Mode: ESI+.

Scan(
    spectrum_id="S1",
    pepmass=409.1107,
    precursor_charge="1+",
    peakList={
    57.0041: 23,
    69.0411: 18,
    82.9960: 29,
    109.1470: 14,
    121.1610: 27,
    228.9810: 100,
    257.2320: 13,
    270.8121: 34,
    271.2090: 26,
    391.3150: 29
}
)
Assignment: No annotation. Elutes at 30.3 min.

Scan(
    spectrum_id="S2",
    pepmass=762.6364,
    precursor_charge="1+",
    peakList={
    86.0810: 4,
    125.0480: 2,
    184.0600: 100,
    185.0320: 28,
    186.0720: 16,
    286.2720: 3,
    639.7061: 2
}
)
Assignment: Best ion formula, uncertain: C43H89NO7P+. Confidence 0.52. Elutes at 30.4 min.
Peak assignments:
  m/z 184.0600 C8H10NO4+

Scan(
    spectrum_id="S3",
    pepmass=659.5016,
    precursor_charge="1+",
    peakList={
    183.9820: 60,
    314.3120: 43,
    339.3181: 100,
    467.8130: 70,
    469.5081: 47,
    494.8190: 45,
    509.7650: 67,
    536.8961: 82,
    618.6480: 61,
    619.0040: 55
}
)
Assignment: Best ion formula, uncertain: C39H72KO5+. This ion alone may not settle the call. Much of the strong signal is not assigned to this ion. Elutes at 30.4 min.

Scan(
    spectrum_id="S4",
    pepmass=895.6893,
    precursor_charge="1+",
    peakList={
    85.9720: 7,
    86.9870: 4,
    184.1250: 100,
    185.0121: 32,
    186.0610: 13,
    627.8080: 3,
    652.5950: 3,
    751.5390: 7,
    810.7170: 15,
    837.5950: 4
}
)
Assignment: Best ion formula, uncertain: C51H96N2O8P+. Confidence 0.59. Elutes at 30.4 min.
Peak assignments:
  m/z 751.5390 C42H76N2O7P+

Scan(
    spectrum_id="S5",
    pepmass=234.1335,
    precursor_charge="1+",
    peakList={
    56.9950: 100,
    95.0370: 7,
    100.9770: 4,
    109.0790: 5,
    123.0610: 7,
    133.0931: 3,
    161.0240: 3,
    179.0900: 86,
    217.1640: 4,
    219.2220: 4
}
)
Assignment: Best ion formula, uncertain: C10H20NO5+. Much of the strong signal is not assigned to this ion. Elutes at 30.4 min.

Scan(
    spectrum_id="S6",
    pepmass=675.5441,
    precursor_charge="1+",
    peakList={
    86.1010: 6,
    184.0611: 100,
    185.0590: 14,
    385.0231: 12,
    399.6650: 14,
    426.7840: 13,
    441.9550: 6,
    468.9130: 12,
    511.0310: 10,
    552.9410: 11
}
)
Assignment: Best ion formula, uncertain: C37H76N2O6P+. Confidence 0.79. Elutes at 30.5 min.
Peak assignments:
  m/z 185.0590 C12H9O2+

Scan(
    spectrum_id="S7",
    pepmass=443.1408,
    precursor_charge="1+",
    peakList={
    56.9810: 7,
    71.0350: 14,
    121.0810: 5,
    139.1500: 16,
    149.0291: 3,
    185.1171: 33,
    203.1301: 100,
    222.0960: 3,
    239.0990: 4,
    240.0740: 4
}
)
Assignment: Ranked ion formulas (unconfirmed): C17H23N4O10+, score 0.21. Elutes at 30.5 min.

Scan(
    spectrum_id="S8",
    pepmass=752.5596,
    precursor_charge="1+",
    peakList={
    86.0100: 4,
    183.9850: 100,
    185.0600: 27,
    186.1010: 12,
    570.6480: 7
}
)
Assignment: Best ion formula, uncertain: C41H80NNaO7P+. This ion alone may not settle the call. Elutes at 30.5 min.

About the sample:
Organism or sample type: Homo sapiens
Acquired on: Orbitrap Eclipse
Sample metadata: method: MS/MS in quadrupole linear ion trap; material: plasma (NIST SRM 1950 reference material)
Project: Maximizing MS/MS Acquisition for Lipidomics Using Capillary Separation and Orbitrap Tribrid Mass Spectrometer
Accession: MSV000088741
